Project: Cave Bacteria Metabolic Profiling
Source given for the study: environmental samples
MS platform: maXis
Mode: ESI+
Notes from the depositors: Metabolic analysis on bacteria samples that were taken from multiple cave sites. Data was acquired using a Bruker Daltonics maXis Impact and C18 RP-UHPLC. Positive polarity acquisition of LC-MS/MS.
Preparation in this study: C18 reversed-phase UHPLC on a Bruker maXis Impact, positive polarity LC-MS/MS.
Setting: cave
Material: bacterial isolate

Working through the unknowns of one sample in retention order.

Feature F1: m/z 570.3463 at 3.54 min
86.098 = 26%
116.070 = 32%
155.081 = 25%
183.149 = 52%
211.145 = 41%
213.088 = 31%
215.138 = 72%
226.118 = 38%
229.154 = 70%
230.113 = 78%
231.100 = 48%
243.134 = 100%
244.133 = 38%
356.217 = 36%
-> Small ions: 116.070 C5H10NO2+, 86.098 C5H12N+.

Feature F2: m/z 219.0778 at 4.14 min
104.050 = 30% C7H6N+
118.065 = 14% C8H8N+
128.051 = 47% C9H6N+ loss of C2H5NO3
130.066 = 100% C9H8N+ loss of C2H3NO3
131.068 = 14%
132.046 = 97% C8H6NO+ loss of C3H5NO2
140.050 = 13% C10H6N+ loss of CH5NO3
145.076 = 22% C9H9N2+ loss of C2H2O3
146.060 = 22% C9H8NO+ loss of C2H3NO2
155.065 = 12%
156.047 = 41%
158.060 = 42% C10H8NO+ loss of CH3NO2
173.071 = 29% C10H9N2O+ loss of CH2O2
174.052 = 18%
-> Ion C11H11N2O3+, likely [M+H]+ of C11H10N2O3; structure open.

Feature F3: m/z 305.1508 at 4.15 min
118.066 = 10% C8H8N+
128.050 = 10% C9H6N+
130.066 = 78% C9H8N+
132.045 = 100% C8H6NO+
146.061 = 19% C9H8NO+
157.077 = 49% C10H9N2+
158.061 = 76% C10H8NO+
173.072 = 23% C10H9N2O+
174.056 = 21% C10H8NO2+
175.088 = 20% C10H11N2O+
186.130 = 11% C13H16N+
198.128 = 11% C14H16N+
203.082 = 9% C11H11N2O2+
219.078 = 35% C11H11N2O3+ loss of C5H10O
-> Ion C16H21N2O4+, likely [M+H]+ of C16H20N2O4; structure open.

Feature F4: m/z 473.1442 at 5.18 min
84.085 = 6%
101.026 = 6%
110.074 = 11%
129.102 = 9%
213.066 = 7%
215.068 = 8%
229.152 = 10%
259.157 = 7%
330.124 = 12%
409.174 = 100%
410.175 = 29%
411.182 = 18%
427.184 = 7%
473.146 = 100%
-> Unknown.

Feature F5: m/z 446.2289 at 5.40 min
81.046 = 9%
105.069 = 15% C8H9+
107.086 = 8% C8H11+
109.107 = 9%
133.065 = 100% C9H9O+
134.069 = 13%
140.146 = 10%
142.085 = 9% C7H12NO2+
155.096 = 8%
213.157 = 8%
231.094 = 8%
350.102 = 8%
379.941 = 8%
386.205 = 8% C19H33NO5P+ loss of C2H4O2
-> Best ion formula, uncertain: C21H37NO7P+. This scan alone may not settle the call.

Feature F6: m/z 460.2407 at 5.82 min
84.080 = 10% C5H10N+
120.966 = 16%
129.103 = 9%
176.992 = 9% C3H7NaO5P+
195.005 = 15%
276.952 = 8%
297.241 = 59%
298.245 = 16%
314.125 = 9%
337.235 = 11% C18H34NaO4+
373.131 = 9%
399.190 = 14% C18H33NaO6P+ loss of C2H7NO
417.199 = 100% C18H35NaO7P+ loss of C2H5N
418.203 = 23%
-> Probably LPE 15:1, C20H40NO7P, as [M+Na]+.

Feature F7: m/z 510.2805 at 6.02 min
95.085 = 8% C7H11+
98.985 = 9% H4O4P+
102.055 = 45% C4H8NO2+
123.118 = 7% C9H15+
155.009 = 11% C3H8O5P+
163.151 = 6%
173.020 = 6% C3H10O6P+
219.209 = 7% C16H27+
237.222 = 10% C16H29O+
283.126 = 9%
311.257 = 100% C19H35O3+
312.259 = 21%
338.268 = 14% C20H36NO3+
339.267 = 6% C17H40O4P+
-> Probably LPS 17:1, C23H44NO9P, as [M+H]+.

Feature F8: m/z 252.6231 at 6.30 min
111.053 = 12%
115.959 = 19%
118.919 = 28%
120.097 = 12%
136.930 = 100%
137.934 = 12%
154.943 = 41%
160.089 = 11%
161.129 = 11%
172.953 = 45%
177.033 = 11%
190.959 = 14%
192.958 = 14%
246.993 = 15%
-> Unknown.

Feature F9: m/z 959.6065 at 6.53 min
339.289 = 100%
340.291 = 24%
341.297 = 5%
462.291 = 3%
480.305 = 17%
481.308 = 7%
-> Best ion formula, uncertain: C46H93N2O14P2+. Class: Glycerophospholipids.

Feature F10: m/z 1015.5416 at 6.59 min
173.117 = 11% C9H17O3+
181.071 = 11% C6H13O6+
195.004 = 29%
325.272 = 27%
339.279 = 13%
340.315 = 11%
475.168 = 10%
502.282 = 21%
519.266 = 100%
520.275 = 27%
524.273 = 17%
541.247 = 15%
611.208 = 11%
655.251 = 11%
-> Best ion formula, uncertain: C46H90NaO18P2+. Another ion of the same compound would help confirm this.

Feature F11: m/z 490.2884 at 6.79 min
120.966 = 19%
195.004 = 21%
205.127 = 12%
327.290 = 57% C20H39O3+
328.288 = 28% C19H38NO3+
367.288 = 13%
419.178 = 23%
421.168 = 11%
429.238 = 38% C20H39NaO6P+ loss of C2H7NO
437.187 = 17%
447.247 = 100% C20H41NaO7P+ loss of C2H5N
448.249 = 43%
487.230 = 23%
490.292 = 18% C22H46NNaO7P+ (precursor)
-> A weak lead: LPE 17:0, C22H46NO7P, [M+Na]+.

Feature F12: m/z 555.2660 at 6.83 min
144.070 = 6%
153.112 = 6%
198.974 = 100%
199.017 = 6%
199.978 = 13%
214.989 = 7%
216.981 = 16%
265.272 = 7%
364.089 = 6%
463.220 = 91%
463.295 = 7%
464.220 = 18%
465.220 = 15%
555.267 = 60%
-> Tentative formulas, best first: C28H40N2NaO8+ (score 0.09, explains 86%).

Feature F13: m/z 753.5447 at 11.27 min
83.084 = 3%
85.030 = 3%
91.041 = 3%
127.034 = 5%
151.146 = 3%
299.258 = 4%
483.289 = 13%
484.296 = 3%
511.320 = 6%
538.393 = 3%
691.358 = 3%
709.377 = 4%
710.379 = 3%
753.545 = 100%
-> Small ions: 83.084 C6H11+.
